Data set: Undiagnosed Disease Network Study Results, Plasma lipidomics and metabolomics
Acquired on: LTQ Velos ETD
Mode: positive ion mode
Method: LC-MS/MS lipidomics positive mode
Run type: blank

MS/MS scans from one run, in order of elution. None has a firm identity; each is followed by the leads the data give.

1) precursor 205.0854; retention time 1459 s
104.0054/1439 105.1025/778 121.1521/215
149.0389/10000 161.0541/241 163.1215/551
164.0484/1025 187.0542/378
C12H13O3+; most likely C12H12O3 as [M+H]+. No structure assigned.

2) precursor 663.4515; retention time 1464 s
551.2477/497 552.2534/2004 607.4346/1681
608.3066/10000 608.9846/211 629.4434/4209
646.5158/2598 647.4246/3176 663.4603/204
Tentative composition C42H64O4P+. This scan alone may not settle the call. Some main peaks are unassigned, so the spectrum may be mixed.

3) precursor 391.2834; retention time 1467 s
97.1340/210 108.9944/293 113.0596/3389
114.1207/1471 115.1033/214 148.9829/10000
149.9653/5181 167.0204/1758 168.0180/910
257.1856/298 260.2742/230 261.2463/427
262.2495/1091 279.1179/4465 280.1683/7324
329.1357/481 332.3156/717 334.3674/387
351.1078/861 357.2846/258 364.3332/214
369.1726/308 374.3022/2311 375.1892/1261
Tentative composition C24H39O4+. Some main peaks are unassigned, so the spectrum may be mixed.

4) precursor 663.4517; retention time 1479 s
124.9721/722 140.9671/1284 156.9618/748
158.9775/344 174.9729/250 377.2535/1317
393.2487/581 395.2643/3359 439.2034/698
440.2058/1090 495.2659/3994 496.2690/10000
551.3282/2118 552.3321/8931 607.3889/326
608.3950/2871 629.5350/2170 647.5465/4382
Tentative composition C42H64O4P+.

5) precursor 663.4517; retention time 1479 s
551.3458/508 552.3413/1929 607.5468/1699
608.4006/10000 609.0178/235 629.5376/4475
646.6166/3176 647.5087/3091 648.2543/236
Composition C42H64O4P+; not identified further. This scan alone may not settle the call. Some main peaks are unassigned, so the spectrum may be mixed.

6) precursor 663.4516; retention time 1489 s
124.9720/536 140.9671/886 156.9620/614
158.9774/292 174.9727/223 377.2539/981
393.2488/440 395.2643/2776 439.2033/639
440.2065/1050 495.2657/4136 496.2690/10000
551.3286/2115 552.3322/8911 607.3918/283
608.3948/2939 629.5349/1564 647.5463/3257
[M+H]+ of C42H63O4P, probably Tris(2,4-di-tert-butylphenyl)phosphate, CC(C)(C)c1ccc(OP(=O)(Oc2ccc(C(C)(C)C)cc2C(C)(C)C)Oc2ccc(C(C)(C)C)cc2C(C)(C)C)c(C(C)(C)C)c1.

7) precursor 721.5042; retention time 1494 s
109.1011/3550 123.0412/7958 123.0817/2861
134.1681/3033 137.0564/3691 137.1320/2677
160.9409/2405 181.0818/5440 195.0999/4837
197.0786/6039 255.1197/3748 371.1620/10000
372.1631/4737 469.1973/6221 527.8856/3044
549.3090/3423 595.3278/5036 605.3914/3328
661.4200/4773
By mass alone: 137.1320 C10H17+, 109.1011 C8H13+. No confident formula. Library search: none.

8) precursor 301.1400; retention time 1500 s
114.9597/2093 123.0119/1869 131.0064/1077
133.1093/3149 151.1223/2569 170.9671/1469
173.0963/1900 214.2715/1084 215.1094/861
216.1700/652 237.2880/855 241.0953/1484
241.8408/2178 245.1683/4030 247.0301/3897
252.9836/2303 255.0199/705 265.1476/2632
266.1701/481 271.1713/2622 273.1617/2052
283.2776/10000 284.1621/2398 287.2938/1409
Tentative composition C16H22NaO4+. This scan alone may not settle the call.

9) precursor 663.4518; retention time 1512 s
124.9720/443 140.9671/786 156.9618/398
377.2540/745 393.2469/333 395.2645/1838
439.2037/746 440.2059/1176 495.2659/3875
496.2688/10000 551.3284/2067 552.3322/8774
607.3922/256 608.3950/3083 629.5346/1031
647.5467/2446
[M+H]+ of C42H63O4P, probably Tris(2,4-di-tert-butylphenyl)phosphate, CC(C)(C)c1ccc(OP(=O)(Oc2ccc(C(C)(C)C)cc2C(C)(C)C)Oc2ccc(C(C)(C)C)cc2C(C)(C)C)c(C(C)(C)C)c1. Likely class: Organic phosphoric acids and derivatives.
Ranked candidates for C42H63O4P [M+H]+: Tris(2,4-di-tert-butylphenyl)phosphate, CC(C)(C)c1ccc(OP(=O)(Oc2ccc(C(C)(C)C)cc2C(C)(C)C)Oc2ccc(C(C)(C)C)cc2C(C)(C)C)c(C(C)(C)C)c1, p=0.79; something else, p=0.21
Peak assignments: 439.2037 C26H32O4P+; 495.2659 C30H40O4P+; 551.3284 C34H48O4P+; 552.3322 C34H49O4P+•; 608.3950 C38H57O4P+•

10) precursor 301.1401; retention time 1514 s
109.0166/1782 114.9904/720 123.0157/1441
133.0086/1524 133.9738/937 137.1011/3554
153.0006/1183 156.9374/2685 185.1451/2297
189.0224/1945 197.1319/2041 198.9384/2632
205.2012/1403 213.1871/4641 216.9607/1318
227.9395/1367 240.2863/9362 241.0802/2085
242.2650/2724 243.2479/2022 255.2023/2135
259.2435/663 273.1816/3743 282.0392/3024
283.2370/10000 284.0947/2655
Tentative composition C16H22NaO4+. This scan alone may not settle the call.

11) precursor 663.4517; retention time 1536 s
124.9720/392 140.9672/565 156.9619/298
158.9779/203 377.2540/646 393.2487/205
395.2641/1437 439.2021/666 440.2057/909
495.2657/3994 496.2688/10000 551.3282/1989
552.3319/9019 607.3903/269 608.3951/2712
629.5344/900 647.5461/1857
[M+H]+ of C42H63O4P, probably Tris(2,4-di-tert-butylphenyl)phosphate, CC(C)(C)c1ccc(OP(=O)(Oc2ccc(C(C)(C)C)cc2C(C)(C)C)Oc2ccc(C(C)(C)C)cc2C(C)(C)C)c(C(C)(C)C)c1.

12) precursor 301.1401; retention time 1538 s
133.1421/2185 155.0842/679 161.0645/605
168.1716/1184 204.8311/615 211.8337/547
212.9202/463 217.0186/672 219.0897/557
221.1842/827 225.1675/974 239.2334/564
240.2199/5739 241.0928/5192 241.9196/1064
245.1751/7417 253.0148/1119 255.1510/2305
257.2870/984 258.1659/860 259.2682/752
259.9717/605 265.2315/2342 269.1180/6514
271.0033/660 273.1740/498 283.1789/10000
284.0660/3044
Tentative composition C16H22NaO4+. This scan alone may not settle the call.

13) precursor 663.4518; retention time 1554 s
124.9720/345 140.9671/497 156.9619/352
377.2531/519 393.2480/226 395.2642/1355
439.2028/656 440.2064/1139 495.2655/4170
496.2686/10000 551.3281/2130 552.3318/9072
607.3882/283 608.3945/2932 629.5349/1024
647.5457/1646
[M+H]+ of C42H63O4P, probably Tris(2,4-di-tert-butylphenyl)phosphate, CC(C)(C)c1ccc(OP(=O)(Oc2ccc(C(C)(C)C)cc2C(C)(C)C)Oc2ccc(C(C)(C)C)cc2C(C)(C)C)c(C(C)(C)C)c1.

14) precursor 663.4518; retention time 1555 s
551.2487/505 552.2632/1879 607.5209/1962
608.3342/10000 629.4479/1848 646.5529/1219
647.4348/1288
Composition C42H64O4P+; not identified further. This scan alone may not settle the call. Some main peaks are unassigned, so the spectrum may be mixed.

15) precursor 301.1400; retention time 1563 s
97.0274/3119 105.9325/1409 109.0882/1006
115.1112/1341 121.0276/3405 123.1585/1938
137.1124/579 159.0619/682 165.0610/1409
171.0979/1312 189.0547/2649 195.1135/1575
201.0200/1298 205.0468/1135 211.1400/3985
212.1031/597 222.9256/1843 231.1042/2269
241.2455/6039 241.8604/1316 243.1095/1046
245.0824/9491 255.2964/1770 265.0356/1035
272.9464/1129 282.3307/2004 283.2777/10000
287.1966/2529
Tentative composition C16H22NaO4+.

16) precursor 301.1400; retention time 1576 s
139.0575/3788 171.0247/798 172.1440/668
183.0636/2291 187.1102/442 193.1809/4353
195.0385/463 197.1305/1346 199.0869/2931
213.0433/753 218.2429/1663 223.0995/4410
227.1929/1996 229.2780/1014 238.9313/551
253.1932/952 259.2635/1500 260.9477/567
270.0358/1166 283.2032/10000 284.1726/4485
Tentative composition C16H22NaO4+. This scan alone may not settle the call.

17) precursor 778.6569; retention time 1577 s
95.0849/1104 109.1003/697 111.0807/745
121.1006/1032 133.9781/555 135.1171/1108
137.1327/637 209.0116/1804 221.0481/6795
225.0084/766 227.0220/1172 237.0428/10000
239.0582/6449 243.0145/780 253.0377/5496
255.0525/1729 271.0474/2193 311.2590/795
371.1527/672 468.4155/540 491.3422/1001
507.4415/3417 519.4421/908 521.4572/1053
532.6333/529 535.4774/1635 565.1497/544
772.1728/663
By mass alone: 137.1327 C10H17+, 135.1171 C10H15+, 121.1006 C9H13+. No confident formula. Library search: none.

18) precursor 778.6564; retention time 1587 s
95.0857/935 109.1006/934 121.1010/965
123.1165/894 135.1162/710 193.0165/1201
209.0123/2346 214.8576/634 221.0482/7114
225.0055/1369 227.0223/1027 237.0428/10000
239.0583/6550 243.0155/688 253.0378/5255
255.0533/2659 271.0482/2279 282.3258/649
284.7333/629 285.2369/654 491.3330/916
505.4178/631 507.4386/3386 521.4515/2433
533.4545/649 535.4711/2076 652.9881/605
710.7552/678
By mass alone: 123.1165 C9H15+, 121.1010 C9H13+, 109.1006 C8H13+, 95.0857 C7H11+. No confident formula. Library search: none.

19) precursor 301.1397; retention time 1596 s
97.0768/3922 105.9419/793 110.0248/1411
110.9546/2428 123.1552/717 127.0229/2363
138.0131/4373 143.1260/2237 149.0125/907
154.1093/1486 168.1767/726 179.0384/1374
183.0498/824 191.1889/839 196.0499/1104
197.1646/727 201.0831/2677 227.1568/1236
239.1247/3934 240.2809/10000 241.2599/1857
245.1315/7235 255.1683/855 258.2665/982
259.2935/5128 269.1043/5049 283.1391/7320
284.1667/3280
Tentative composition C16H22NaO4+. This scan alone may not settle the call.
